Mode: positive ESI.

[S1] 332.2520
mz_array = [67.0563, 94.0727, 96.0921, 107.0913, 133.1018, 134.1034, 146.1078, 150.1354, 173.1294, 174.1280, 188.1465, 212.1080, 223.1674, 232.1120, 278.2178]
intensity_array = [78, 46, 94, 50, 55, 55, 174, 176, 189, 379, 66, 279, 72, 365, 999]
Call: Ion formula probably C18H35O5+. The selected precursor is its M+1 isotope peak. Eluted at 1150 s.

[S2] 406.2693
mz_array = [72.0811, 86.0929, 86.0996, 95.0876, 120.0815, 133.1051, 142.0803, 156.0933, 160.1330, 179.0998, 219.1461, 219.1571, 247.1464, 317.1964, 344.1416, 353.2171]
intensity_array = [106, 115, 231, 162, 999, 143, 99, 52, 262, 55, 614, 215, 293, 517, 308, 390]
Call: Ion formula probably C22H36N3O4+. Eluted at 1150 s.

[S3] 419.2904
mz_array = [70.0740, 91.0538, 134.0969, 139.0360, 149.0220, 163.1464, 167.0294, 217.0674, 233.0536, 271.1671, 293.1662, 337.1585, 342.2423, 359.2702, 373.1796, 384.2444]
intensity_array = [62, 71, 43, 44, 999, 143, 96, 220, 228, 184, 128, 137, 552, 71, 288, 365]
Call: Ion formula probably C24H39N2O4+. Eluted at 1150 s.

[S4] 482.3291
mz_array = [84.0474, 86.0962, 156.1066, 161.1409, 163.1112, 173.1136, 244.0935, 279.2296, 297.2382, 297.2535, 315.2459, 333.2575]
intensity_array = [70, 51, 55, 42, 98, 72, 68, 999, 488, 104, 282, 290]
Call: Ion formula probably C27H48NO4S+. The call may need more than this one scan. Eluted at 1150 s.

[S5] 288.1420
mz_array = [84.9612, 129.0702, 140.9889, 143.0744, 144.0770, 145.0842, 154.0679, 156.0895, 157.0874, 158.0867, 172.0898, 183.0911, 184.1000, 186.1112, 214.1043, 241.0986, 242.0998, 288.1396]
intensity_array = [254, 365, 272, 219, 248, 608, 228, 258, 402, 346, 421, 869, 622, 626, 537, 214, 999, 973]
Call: Mass differences fit C2H6O to 242.0998. The ion is C16H19N2O3+. The selected precursor is its M+1 isotope peak. Eluted at 1151 s.

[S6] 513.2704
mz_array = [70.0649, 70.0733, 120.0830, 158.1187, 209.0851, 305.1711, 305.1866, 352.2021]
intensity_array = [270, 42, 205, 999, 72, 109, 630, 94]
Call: Low-mass fragments fit 158.1187 C8H16NO2+, 70.0649 C4H8N+. Often a marker: 70.0649 (proline immonium); isomers are possible. No confident formula. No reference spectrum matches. Eluted at 1151 s.

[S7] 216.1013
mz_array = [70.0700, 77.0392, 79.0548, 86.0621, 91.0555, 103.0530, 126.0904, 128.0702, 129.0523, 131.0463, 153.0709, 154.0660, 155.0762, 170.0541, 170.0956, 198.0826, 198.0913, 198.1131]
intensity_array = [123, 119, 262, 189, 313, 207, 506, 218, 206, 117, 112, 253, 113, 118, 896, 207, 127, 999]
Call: Mass differences fit H2O to 198.0913, CH2O2 to 170.0956. Ion C13H14NO2+, likely [M+H]+ of C13H13NO2; structure open. Eluted at 1153 s.

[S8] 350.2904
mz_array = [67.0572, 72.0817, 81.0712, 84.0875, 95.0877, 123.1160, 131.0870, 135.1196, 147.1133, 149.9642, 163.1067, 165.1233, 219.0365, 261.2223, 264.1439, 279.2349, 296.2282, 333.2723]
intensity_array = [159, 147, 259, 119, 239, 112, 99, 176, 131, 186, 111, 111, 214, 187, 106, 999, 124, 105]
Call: Low-mass fragments fit 72.0817 C4H10N+. No confident formula. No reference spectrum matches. Eluted at 1153 s.

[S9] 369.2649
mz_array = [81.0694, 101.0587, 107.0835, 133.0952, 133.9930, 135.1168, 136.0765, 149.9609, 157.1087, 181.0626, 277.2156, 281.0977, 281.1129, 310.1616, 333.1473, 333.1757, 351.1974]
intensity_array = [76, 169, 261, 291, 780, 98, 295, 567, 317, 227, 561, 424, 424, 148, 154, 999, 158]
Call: Low-mass fragments fit 136.0765 C8H10NO+, 135.1168 C10H15+, 81.0694 C6H9+. Often a marker: 136.0765 (tyrosine immonium); isomers are possible. No confident formula. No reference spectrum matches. Eluted at 1153 s.

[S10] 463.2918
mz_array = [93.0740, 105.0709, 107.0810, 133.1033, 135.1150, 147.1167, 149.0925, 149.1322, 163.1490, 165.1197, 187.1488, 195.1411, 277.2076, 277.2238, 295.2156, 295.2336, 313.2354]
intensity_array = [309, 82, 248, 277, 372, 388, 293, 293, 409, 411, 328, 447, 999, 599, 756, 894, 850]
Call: Low-mass fragments fit 163.1490 C12H19+, 149.1322 C11H17+, 147.1167 C11H15+, 107.0810 C3H11N2O2+, 105.0709 C8H9+. No confident formula. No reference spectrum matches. Eluted at 1153 s.

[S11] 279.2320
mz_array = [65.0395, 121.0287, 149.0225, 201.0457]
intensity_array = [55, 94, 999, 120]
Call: Ion formula probably C18H31O2+. The call may need more than this one scan. Much of the strong signal is not assigned to this ion. Eluted at 1154 s.

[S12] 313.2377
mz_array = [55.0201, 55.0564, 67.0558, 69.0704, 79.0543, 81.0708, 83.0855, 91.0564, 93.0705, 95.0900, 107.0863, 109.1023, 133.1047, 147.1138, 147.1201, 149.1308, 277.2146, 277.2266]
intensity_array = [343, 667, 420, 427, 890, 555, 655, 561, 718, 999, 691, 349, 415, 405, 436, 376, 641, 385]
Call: The ion is C18H33O4+. Much of the strong signal is not assigned to this ion. Eluted at 1154 s.

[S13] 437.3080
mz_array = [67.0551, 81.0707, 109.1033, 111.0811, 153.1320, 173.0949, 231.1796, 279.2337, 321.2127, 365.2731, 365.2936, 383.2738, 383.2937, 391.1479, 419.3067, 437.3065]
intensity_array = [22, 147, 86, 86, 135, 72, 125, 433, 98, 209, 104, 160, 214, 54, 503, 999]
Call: Low-mass fragments fit 111.0811 C7H11O+, 81.0707 C6H9+. No confident formula. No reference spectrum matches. Eluted at 1156 s.

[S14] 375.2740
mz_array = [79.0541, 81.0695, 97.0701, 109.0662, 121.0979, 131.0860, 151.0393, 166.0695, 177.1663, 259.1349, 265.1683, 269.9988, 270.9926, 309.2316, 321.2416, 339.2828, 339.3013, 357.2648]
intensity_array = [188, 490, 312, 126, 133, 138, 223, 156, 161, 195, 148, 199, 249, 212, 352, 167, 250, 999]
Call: Mass differences fit H2O to 357.2648, 3 H2O to 321.2416. Ion formula probably C20H39O6+. Eluted at 1157 s.

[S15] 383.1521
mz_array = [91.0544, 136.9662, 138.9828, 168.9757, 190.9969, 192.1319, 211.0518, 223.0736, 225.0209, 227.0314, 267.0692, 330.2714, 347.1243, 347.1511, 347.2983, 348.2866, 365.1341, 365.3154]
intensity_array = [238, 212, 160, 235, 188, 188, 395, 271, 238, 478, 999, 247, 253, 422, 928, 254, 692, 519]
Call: Ion formula probably C22H24ClN2O2+. Eluted at 1160 s.

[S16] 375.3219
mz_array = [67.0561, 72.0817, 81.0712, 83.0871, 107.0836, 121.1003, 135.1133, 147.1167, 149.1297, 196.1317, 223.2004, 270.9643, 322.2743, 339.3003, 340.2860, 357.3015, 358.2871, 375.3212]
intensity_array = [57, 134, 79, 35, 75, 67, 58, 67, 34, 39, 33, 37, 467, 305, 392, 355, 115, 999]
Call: Mass differences fit H2O + NH3 to 340.2860, 2 H2O to 339.3003. Low-mass fragments fit 147.1167 C11H15+, 72.0817 C4H10N+. No confident formula. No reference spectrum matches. Eluted at 1162 s.

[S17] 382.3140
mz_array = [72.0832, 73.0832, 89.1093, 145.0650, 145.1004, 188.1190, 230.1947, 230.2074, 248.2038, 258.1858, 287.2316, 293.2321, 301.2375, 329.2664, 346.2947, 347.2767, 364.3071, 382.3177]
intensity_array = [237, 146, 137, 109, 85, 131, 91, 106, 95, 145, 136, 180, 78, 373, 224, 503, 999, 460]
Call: Mass differences fit H2O + NH3 to 347.2767, 2 H2O to 346.2947. Ion formula probably C22H41N2O3+. The selected precursor is its M+1 isotope peak. Eluted at 1162 s.

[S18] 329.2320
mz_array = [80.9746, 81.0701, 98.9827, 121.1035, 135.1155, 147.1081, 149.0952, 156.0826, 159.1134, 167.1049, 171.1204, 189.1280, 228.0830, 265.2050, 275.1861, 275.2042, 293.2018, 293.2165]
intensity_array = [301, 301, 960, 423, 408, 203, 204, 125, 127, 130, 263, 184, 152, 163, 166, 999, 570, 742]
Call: Ion C18H33O5+, likely [M+H]+ of C18H32O5; structure open. Much of the strong signal is not assigned to this ion. Eluted at 1163 s.

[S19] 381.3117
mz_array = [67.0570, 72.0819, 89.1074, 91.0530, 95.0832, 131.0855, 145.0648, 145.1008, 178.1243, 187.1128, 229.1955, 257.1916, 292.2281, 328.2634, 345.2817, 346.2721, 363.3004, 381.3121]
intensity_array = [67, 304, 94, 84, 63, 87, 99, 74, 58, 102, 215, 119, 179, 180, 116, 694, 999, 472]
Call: Mass differences fit H2O to 363.3004. Ion C22H41N2O3+, likely [M+H]+ of C22H40N2O3; structure open. Eluted at 1163 s.
Candidates for C22H40N2O3 [M+H]+, with the chance of each: CCCCCC(O)C=CC1CCC(=O)C1CCCCC(=O)NCCCCN (in silico), p=0.13; other, p=0.87

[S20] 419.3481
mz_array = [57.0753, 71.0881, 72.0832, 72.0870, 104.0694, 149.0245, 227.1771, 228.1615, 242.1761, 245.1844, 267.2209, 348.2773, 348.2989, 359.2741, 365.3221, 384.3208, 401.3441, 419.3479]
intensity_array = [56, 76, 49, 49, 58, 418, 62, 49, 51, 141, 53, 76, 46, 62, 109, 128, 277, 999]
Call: Low-mass fragments fit 104.0694 C4H10NO2+. No confident formula. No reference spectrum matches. Eluted at 1165 s.

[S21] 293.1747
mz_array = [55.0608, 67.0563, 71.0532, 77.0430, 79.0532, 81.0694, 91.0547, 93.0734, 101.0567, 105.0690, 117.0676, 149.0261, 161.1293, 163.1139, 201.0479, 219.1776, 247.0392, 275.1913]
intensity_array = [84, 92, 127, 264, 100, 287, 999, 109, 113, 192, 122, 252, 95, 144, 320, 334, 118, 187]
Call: The ion is C17H25O4+. Eluted at 1167 s.

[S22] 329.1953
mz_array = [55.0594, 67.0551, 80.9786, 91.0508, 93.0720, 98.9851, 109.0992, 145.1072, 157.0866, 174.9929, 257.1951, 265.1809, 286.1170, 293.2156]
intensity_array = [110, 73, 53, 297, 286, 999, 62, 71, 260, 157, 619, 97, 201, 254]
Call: Low-mass fragments fit 157.0866 C8H13O3+, 145.1072 C5H13N4O+, 67.0551 C5H7+. No confident formula. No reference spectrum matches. Eluted at 1168 s.

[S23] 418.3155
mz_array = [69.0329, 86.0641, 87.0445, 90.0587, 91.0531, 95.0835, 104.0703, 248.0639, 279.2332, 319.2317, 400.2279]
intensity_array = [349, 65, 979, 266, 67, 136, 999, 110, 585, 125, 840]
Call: Low-mass fragments fit 104.0703 C4H10NO2+, 87.0445 C4H7O2+. No confident formula. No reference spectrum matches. Eluted at 1168 s.

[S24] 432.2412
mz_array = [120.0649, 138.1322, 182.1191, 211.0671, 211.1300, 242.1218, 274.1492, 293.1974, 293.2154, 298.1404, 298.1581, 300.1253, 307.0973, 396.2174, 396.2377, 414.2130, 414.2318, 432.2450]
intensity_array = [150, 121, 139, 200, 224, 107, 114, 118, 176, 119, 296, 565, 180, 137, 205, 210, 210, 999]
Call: Mass differences fit H2O to 414.2318. Low-mass fragments fit 120.0649 C4H10NO3+. No confident formula. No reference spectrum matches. Eluted at 1170 s.

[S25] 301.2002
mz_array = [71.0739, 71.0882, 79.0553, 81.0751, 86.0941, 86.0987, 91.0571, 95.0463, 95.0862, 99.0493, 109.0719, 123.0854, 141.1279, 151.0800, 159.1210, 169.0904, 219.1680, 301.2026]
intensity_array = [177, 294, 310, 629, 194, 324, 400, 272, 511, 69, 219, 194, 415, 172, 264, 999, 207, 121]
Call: Low-mass fragments fit 95.0862 C7H11+, 79.0553 C6H7+. No confident formula. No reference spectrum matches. Eluted at 1171 s.

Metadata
Source given for the study: vinegar
Acquired on: Agilent 5977B,  TripleTOF5600
Material: commercial vinegar
Title: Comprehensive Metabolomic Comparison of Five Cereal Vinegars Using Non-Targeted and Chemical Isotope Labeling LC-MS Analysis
Keywords: GC-MS, LC-MS
